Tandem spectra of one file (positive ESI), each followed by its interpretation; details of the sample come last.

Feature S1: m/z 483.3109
>30%: 95.086 [C7H11+]; 465.300 [C30H41O4+ (loss of H2O)]; 157.101 [C12H13+]; 93.070 [C7H9+]; 81.071 [C6H9+]; 105.070 [C8H9+]; 119.086 [C9H11+]; 447.289 [C30H39O3+ (loss of 2 H2O)]; 107.086 [C8H11+]; 67.055 [C5H7+]; 143.086 [C11H11+]; 55.055 [C4H7+]; 483.310 [C30H43O5+ precursor]; 121.102 [C9H13+]; 169.102 [C13H13+]; 159.117 [C12H15+]; 209.133 [C16H17+]; 109.102 [C8H13+]
Identity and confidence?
Ion formula probably C30H43O5+. Collision energy 27.5.

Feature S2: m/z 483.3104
>30%: 95.086 [C7H11+]; 465.304; 119.086 [C9H11+]; 157.102 [C12H13+]; 83.050 [C5H7O+]; 159.117 [C12H15+]; 93.070 [C7H9+]; 105.070 [C8H9+]; 447.296; 55.055 [C4H7+]; 67.055 [C5H7+]; 145.101 [C11H13+]; 171.117 [C13H15+]; 107.086 [C8H11+]; 81.071 [C6H9+]; 133.101 [C10H13+]; 169.101 [C13H13+]; 183.117 [C14H15+]
What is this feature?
Ion formula probably C30H43O5+. Collision energy 27.5.

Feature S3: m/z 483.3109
>30%: 81.071 [C6H9+]; 95.086 [C7H11+]; 83.050 [C5H7O+]; 55.055 [C4H7+]; 109.065 [C7H9O+]; 137.060 [C8H9O2+]; 119.086 [C9H11+]; 93.070 [C7H9+]; 107.086 [C8H11+]; 105.070 [C8H9+]; 131.086 [C10H11+]; 79.055 [C6H7+]; 145.101 [C11H13+]; 133.101 [C10H13+]; 91.055 [C7H7+]; 67.055 [C5H7+]; 157.101 [C12H13+] | 5-30%: 121.101 [C9H13+]
Best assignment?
Ion formula probably C30H43O5+. Collision energy 27.5.

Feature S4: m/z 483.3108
>30%: 95.086 [C7H11+]; 465.303; 423.142; 447.292 [C30H39O3+ (loss of 2 H2O)]; 107.086 [C8H11+]; 157.101 [C12H13+]; 119.086 [C9H11+]; 105.070 [C8H9+]; 171.117 [C13H15+]; 93.070 [C7H9+]; 145.101 [C11H13+]; 159.117 [C12H15+]; 169.101 [C13H13+]; 183.117 [C14H15+]; 81.071 [C6H9+]; 185.133 [C14H17+]; 67.055 [C5H7+]; 209.133 [C16H17+]
What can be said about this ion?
Ion formula probably C30H43O5+. Collision energy 27.5.

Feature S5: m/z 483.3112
>30%: 95.086 [C7H11+]; 465.306; 119.086 [C9H11+]; 105.070 [C8H9+]; 157.101 [C12H13+]; 93.071 [C7H9+]; 145.101 [C11H13+]; 107.086 [C8H11+]; 159.117 [C12H15+]; 171.117 [C13H15+]; 81.071 [C6H9+]; 483.307 [C30H43O5+ precursor]; 183.117 [C14H15+]; 169.101 [C13H13+]; 423.291 [C28H39O3+ (loss of C2H4O2)]; 131.086 [C10H11+]; 143.086 [C11H11+]; 133.101 [C10H13+]
What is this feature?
Ion formula probably C30H43O5+. Collision energy 27.5.

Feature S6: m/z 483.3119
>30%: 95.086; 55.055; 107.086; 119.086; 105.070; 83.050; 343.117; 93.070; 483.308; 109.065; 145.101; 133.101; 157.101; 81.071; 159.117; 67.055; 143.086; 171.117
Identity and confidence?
By mass alone: 171.117 C13H15+, 159.117 C12H15+, 157.101 C12H13+, 145.101 C11H13+, 143.086 C11H11+, 133.101 C10H13+, 119.086 C9H11+, 109.065 C7H9O+, 107.086 C8H11+, 105.070 C8H9+, 95.086 C7H11+, 93.070 C7H9+. Collision energy 27.5.

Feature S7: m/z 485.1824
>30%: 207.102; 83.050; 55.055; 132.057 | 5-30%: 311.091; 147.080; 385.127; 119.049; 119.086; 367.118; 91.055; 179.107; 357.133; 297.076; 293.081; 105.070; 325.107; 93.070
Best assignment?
Likely calcium adduct ion: CaC17H36N3O8Cl+. Collision energy 27.5.

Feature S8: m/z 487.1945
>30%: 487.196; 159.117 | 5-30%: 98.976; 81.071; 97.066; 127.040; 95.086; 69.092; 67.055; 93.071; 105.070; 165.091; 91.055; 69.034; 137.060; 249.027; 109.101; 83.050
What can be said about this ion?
By mass alone: 159.117 C12H15+, 127.040 C6H7O3+, 109.101 C8H13+, 105.070 C8H9+, 95.086 C7H11+, 91.055 C7H7+, 83.050 C5H7O+, 69.034 C4H5O+. Commonly read as 91.055 (benzyl or tropylium), though other structures fit. Collision energy 27.5.

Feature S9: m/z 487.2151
>30%: 487.215 [C21H36NaO11+ precursor] | 5-30%: 165.091 [C10H13O2+]; 355.173 [C16H28NaO7+] | <5%: 81.071 [C6H9+]; 95.086 [C7H11+]; 137.096 [C9H13O+]; 109.102 [C8H13+]; 93.070 [C7H9+]; 119.086 [C9H11+]; 127.039 [C6H7O3+]; 67.055 [C5H7+]; 107.086 [C8H11+]; 205.123 [C13H17O2+]; 79.055 [C6H7+]; 361.090; 69.071 [C5H9+]; 91.055 [C7H7+]; 105.070 [C8H9+]
Identity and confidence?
Ion formula probably C21H36NaO11+. This spectrum alone may not be enough to confirm it. Collision energy 27.5.

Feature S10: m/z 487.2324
>30%: 83.050 [C5H7O+]; 55.055 [C4H7+]; 105.070 [C8H9+]; 109.101 [C8H13+]; 159.117 [C12H15+]; 93.071 [C7H9+]; 95.086 [C7H11+]; 469.262; 209.924; 121.102 [C9H13+]; 270.214; 387.130; 81.070 [C6H9+]; 145.101 [C11H13+]; 105.034 [C7H5O+]; 249.236; 102.005; 62.930
Best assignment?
Ion formula probably C27H35O8+. Collision energy 27.5.

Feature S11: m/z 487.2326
>30%: 55.055 [C4H7+]; 355.155 [C21H23O5+]; 83.050 [C5H7O+]; 81.071 [C6H9+]; 95.086 [C7H11+]; 93.070 [C7H9+]; 119.086 [C9H11+]; 421.276; 451.285; 67.055 [C5H7+]; 105.034 [C7H5O+]; 109.065 [C7H9O+]; 165.092 [C10H13O2+]; 300.105; 477.043; 203.108 [C13H15O2+]; 217.230; 137.060 [C8H9O2+]
Best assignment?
Ion formula probably C27H35O8+. Collision energy 27.5.

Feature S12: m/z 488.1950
>30%: 488.195 [C22H34NO9S+ precursor]; 246.131 [C15H20NS+] | 5-30%: 105.070 [C8H9+]; 308.132 [C16H22NO3S+]; 85.029 [C4H5O2+]; 290.121 [C16H20NO2S+]; 122.097 [C8H12N+]; 226.053 [C10H12NO3S+]; 326.142 [C16H24NO4S+]; 109.102 [C8H13+]; 204.084 [C12H14NS+]; 69.034 [C4H5O+]; 203.076 [C12H13NS+•]; 95.086 [C7H11+]; 214.053 [C9H12NO3S+]; 164.053 [C9H10NS+] | <5%: 97.029 [C5H5O2+]; 265.113 [C14H19NO2S+•]
Best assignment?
C22H34NO9S+; most likely C22H33NO9S as [M+H]+. No structure assigned. Collision energy 27.5.

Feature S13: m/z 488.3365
>30%: 407.258 [C27H35O3+ (loss of C2H11NO2)] | 5-30%: 408.262; 267.174 [C19H23O+]; 389.247 [C27H33O2+ (loss of C2H13NO3)]; 95.086 [C7H11+]; 213.128 [C15H17O+] | <5%: 119.086 [C9H11+]; 211.112 [C15H15O+]; 161.096 [C11H13O+]; 93.070 [C7H9+]; 225.128 [C16H17O+]; 239.144; 199.112; 227.143; 107.086; 183.117; 81.071; 105.070
Identity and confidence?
Ion formula probably C29H46NO5+. Collision energy 27.5.

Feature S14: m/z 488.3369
>30%: 95.086 [C7H11+]; 85.065 [C5H9O+]; 67.055 [C5H7+]; 107.086 [C8H11+]; 119.086 [C9H11+]; 121.101 [C9H13+]; 81.071 [C6H9+]; 105.070 [C8H9+]; 109.102 [C8H13+]; 93.070 [C7H9+]; 145.101 [C11H13+]; 55.055 [C4H7+]; 157.101 [C12H13+]; 171.117 [C13H15+]; 133.101 [C10H13+]; 69.101; 197.132 [C15H17+]; 131.086 [C10H11+]
What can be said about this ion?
C29H46NO5+; most likely C29H42O5 as [M+NH4]+. No structure assigned. Collision energy 27.5.

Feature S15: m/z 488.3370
>30%: 83.050 [C5H7O+]; 127.076 [C7H11O2+] | 5-30%: 81.071 [C6H9+]; 119.086 [C9H11+] | <5%: 55.055 [C4H7+]; 105.070 [C8H9+]; 159.117 [C12H15+]; 107.086 [C8H11+]; 145.101 [C11H13+]; 109.065; 133.101; 147.117; 99.081; 91.055; 93.070; 131.086; 79.055
Best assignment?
C29H46NO5+; most likely C29H42O5 as [M+NH4]+. No structure assigned. Collision energy 27.5.

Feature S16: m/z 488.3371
>30%: 79.055 [C6H7+]; 93.070 [C7H9+]; 67.055 [C5H7+]; 91.055 [C7H7+]; 81.071 [C6H9+]; 105.070 [C8H9+]; 95.086 [C7H11+]; 171.117 [C13H15+]; 95.050 [C6H7O+]; 377.246; 145.101 [C11H13+] | 5-30%: 119.086 [C9H11+]; 391.263 [C27H35O2+ (loss of C2H11NO3)]; 107.086 [C8H11+]; 129.070 [C10H9+]; 147.117 [C11H15+]; 80.058; 94.074
What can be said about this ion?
Ion formula probably C29H46NO5+. Collision energy 27.5.

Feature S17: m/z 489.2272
>30%: 489.226 [C30H33O6+ precursor]; 149.096 [C10H13O+] | 5-30%: 83.050 [C5H7O+]; 471.217 [C30H31O5+ (loss of H2O)]; 137.060 [C8H9O2+]; 91.055 [C7H7+]; 443.222 [C29H31O4+ (loss of CH2O2)]; 93.070 [C7H9+]; 189.091 [C12H13O2+]; 111.044 [C6H7O2+]; 105.070 [C8H9+]; 231.100; 173.096 [C12H13O+]; 79.055 [C6H7+]; 171.081 [C12H11O+]; 67.055 [C5H7+]; 81.071 [C6H9+]; 119.086 [C9H11+]
What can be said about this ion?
Ion formula probably C30H33O6+. Collision energy 27.5.

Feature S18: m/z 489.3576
>30%: 95.086 [C7H11+]; 107.086 [C8H11+]; 109.102 [C8H13+]; 105.070 [C8H9+]; 93.070 [C7H9+]; 119.086 [C9H11+]; 81.071 [C6H9+]; 121.101 [C9H13+]; 161.133 [C12H17+]; 133.101 [C10H13+]; 147.117 [C11H15+]; 67.055 [C5H7+]; 79.055 [C6H7+] | 5-30%: 401.306 [C26H41O3+ (loss of C4H8O2)]; 135.117 [C10H15+]; 145.101 [C11H13+]; 91.055 [C7H7+]; 123.117 [C9H15+]
Best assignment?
C30H49O5+; most likely C30H48O5 as [M+H]+. No structure assigned. Collision energy 27.5.
Structure candidates for C30H48O5 [M+H]+, most likely first: Asiatic Acid, CC1CCC2(C(=O)O)CCC3(C)C(=CCC4C5(C)CC(O)C(O)C(C)(CO)C5CCC43C)C2C1C, p=8%; bayogenin, CC1(C)CCC2(C(=O)O)CCC3(C)C(=CCC4C5(C)CC(O)C(O)C(C)(CO)C5CCC43C)C2C1, p=5%; none of these, p=87%

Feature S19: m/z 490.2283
>30%: 85.029 [C4H5O2+]; 71.050 [C4H7O+]; 129.055 [C6H9O3+] | 5-30%: 147.065 [C6H11O4+]; 57.034 [C3H5O+]; 165.091 [C10H13O2+]; 83.050 [C5H7O+]; 111.044 [C6H7O2+] | <5%: 164.092 [C6H14NO4+]; 75.045 [C3H7O2+]; 137.060; 124.052; 97.029
What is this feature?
Tentatively Eugenol rutinoside, C=CCc1ccc(OC2OC(COC3OC(C)C(O)C(O)C3O)C(O)C(O)C2O)c(OC)c1 or a related isomer (C22H32O11, [M+NH4]+). Collision energy 27.5.
Structure candidates for C22H32O11 [M+NH4]+, most likely first: Eugenol rutinoside, C=CCc1ccc(OC2OC(COC3OC(C)C(O)C(O)C3O)C(O)C(O)C2O)c(OC)c1, p=35%; none of these, p=65%

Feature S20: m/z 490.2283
>30%: 85.029 [C4H5O2+]; 71.050 [C4H7O+]; 129.055 [C6H9O3+] | 5-30%: 147.065 [C6H11O4+]; 137.060 [C8H9O2+]; 165.091 [C10H13O2+]; 57.034 [C3H5O+]; 83.050 [C5H7O+]; 164.092 [C6H14NO4+]; 189.091 [C12H13O2+] | <5%: 105.070 [C8H9+]; 133.065 [C9H9O+]; 75.045 [C3H7O2+]; 97.029; 69.034
Annotation?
Tentatively Eugenol rutinoside, C=CCc1ccc(OC2OC(COC3OC(C)C(O)C(O)C3O)C(O)C(O)C2O)c(OC)c1 or a related isomer (C22H32O11, [M+NH4]+). Collision energy 27.5.
Structure candidates for C22H32O11 [M+NH4]+, most likely first: Eugenol rutinoside, C=CCc1ccc(OC2OC(COC3OC(C)C(O)C(O)C3O)C(O)C(O)C2O)c(OC)c1, p=35%; none of these, p=65%

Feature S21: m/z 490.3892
>30%: 167.107 [C10H15O2+]; 95.086 [C7H11+]; 105.070 [C8H9+]; 93.070 [C7H9+]; 107.086 [C8H11+]; 81.071 [C6H9+]; 119.086 [C9H11+]; 121.101 [C9H13+]; 145.101 [C11H13+]; 109.102 [C8H13+]; 67.055 [C5H7+]; 91.055 [C7H7+]; 133.101 [C10H13+]; 79.055 [C6H7+]; 83.050 [C5H7O+]; 131.086 [C10H11+]; 95.050 [C6H7O+]; 147.117 [C11H15+]
Best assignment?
C30H52NO4+; most likely C30H48O4 as [M+NH4]+. No structure assigned. Collision energy 27.5.

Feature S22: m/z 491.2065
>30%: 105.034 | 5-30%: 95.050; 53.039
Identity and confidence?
Ranked ion formulas (unconfirmed): C29H31O7+ (67% of fragment height). If right, neutral C29H30O7, [M+H]+. Under C29H31O7+: assigned ions: 105.034 C7H5O+, 95.050 C6H7O+, 53.039 C4H5+. Collision energy 27.5.

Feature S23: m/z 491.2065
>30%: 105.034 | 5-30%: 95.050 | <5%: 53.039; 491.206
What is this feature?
Ranked ion formulas (unconfirmed): C29H31O7+ (76% of fragment height). If right, neutral C29H30O7, [M+H]+. Under C29H31O7+: peaks explained: 105.034 C7H5O+, 95.050 C6H7O+, 53.039 C4H5+. Collision energy 27.5.

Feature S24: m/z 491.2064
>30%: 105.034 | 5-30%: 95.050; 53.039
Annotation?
Ranked ion formulas (unconfirmed): C29H31O7+ (75% of fragment height). If right, neutral C29H30O7, [M+H]+. Under C29H31O7+: peaks explained: 105.034 C7H5O+, 95.050 C6H7O+, 53.039 C4H5+. Collision energy 27.5.

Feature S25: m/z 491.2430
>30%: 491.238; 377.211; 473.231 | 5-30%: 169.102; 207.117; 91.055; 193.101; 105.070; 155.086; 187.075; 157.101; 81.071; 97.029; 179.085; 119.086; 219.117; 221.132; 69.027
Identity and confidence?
By mass alone: 169.102 C13H13+, 157.101 C12H13+, 155.086 C12H11+, 119.086 C9H11+, 105.070 C8H9+, 97.029 C5H5O2+, 91.055 C7H7+, 81.071 C6H9+. Commonly read as 91.055 (benzyl or tropylium), though other structures fit. Collision energy 27.5.

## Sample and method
Source given for the study: Schisandra chinensis
MS platform: Q Exactive
Study: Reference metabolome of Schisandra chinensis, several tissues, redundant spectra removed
